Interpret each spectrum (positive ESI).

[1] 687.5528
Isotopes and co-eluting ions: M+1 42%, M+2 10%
[71.085 14][C5H11+] [92.011 21] [95.085 11][C7H11+] [99.080 18][C6H11O+]
[109.101 13][C8H13+] [409.329 30][C25H45O4+] [411.345 15][C25H47O4+] [431.310 21]
[549.483 17][C33H66NaO4+] [687.553 100][C41H76NaO6+ precursor]
Assignment: Likely formula C41H76O6 ([M+Na]+, ion C41H76NaO6+). Likely class: Glycerolipids. RT 22.5 min. CE 30.

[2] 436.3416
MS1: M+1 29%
[57.070 10][C4H9+] [71.085 13][C5H11+] [92.011 2] [149.023 100][C8H5O3+]
[167.034 15][C8H7O4+]
Assignment: Likely formula C26H42O4 ([M+NH4]+, ion C26H46NO4+). Likely class: Benzene and substituted derivatives. RT 22.5 min. CE 30.
Chance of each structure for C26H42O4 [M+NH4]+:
Dinonyl phthalate, CCCCCCCCCOC(=O)c1ccccc1C(=O)OCCCCCCCCC: 0.11
Octyl decyl phthalate, CCCCCCCCCCOC(=O)c1ccccc1C(=O)OCCCCCCCC: 0.05
1-O-heptyl 2-O-undecyl benzene-1,2-dicarboxylate, CCCCCCCCCCCOC(=O)c1ccccc1C(=O)OCCCCCCC: 0.04
bis(2-ethylheptyl) benzene-1,2-dicarboxylate, CCCCCC(CC)COC(=O)c1ccccc1C(=O)OCC(CC)CCCCC: 0.03
none of these: 0.77

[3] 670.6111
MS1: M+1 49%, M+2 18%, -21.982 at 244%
[92.010 11][C3H3NNaO+] [119.012 4] [177.137 5] [670.606 100][C42H81NNaO3+ precursor]
Assignment: Tentatively the lipid Cer 42:2;O2 (C42H81NO3, [M+Na]+). This ion alone may not settle the call. RT 22.6 min. CE 30.

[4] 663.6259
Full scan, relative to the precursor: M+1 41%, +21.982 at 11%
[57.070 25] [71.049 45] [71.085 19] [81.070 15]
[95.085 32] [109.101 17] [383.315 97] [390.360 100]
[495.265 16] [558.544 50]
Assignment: Low-mass fragments fit 109.101 C8H13+, 95.085 C7H11+, 81.070 C6H9+, 71.085 C5H11+, 71.049 C4H7O+, 57.070 C4H9+. RT 22.5 min. CE 30.

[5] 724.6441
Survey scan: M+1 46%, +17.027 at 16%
[60.081 100][C3H10N+] [88.112 3] [92.008 9] [92.013 4]
[259.015 3] [718.141 3]
Assignment: Tentative composition C44H86NO6+. A better scan would help confirm this. RT 22.6 min. CE 30.

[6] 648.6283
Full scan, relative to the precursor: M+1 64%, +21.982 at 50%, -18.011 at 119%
[82.065 2] [92.009 4] [109.101 3] [250.252 10][C17H32N+]
[262.225 3] [262.252 100][C18H32N+] [262.281 3] [264.268 3]
[280.264 11][C18H34NO+] [368.386 3]
Assignment: Tentatively the lipid Cer 42:2;O2 (C42H81NO3, [M+H]+). RT 22.5 min. CE 30.

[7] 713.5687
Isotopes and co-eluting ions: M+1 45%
[71.049 12][C4H7O+] [74.096 13] [92.006 10] [92.011 24]
[95.085 13][C7H11+] [270.040 13] [409.330 24][C25H45O4+] [431.313 20][C25H44NaO4+]
[603.530 16][C37H72NaO4+] [713.563 100][C43H78NaO6+ precursor]
Assignment: Likely formula C43H78O6 ([M+Na]+, ion C43H78NaO6+). Likely class: Glycerolipids. A better scan would help confirm this. RT 22.5 min. CE 30.

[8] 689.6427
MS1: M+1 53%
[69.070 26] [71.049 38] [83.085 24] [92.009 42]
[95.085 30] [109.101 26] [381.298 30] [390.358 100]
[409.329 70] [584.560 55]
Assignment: Low-mass fragments fit 109.101 C8H13+, 95.085 C7H11+, 83.085 C6H11+, 71.049 C4H7O+, 69.070 C5H9+. RT 22.5 min. CE 30.

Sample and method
Sample origin: Mus musculus
Acquired on: Thermo Q Exactive Orbitrap
Material: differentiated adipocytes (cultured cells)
Strain: 3T3-L1
Cobalamin: 500 nM
Time: 96 h
Treatment: iso-FA 16:0[D7] tracer
Dose: 100 uM
Genotype: Bckdha knockout
Dataset: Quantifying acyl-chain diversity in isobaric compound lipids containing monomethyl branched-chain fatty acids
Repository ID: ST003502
